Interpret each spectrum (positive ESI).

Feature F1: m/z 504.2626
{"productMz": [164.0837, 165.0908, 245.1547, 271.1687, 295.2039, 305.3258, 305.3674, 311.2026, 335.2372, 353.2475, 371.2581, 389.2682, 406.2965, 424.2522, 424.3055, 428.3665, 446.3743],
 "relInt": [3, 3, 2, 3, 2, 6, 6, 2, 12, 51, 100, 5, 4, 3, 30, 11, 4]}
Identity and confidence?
Ion formula probably C24H42NO8S+. tR 580 s.

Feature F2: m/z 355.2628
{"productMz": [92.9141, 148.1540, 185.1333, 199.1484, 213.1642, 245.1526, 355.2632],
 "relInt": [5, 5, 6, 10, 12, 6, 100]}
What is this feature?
Fragment formulas: 213.1642 C16H21+, 199.1484 C15H19+. Ion formula probably C24H35O2+. tR 600 s.
Candidates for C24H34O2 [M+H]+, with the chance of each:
  C=C(C)C(=O)OCC1(C)CCCC2(C)c3ccc(C(C)C)cc3CCC12 (42%)
  COC(=O)C(C)=CC1(C)CCCC2(C)c3ccc(C(C)C)cc3CCC12 (6%)
  not listed (52%)

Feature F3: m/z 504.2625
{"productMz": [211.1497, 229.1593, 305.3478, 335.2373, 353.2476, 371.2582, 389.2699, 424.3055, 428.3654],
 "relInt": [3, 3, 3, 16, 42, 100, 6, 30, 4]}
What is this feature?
Ion formula probably C24H42NO8S+. tR 585 s.

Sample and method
Source: Mus musculus
Instrument: Q Exactive
This injection: extract: methanol-water (4:1); method: C18 reverse phase, positive ESI, Q Exactive; material: feces; health: healthy; time: day 47; treatment: normal chow diet (control)
Project: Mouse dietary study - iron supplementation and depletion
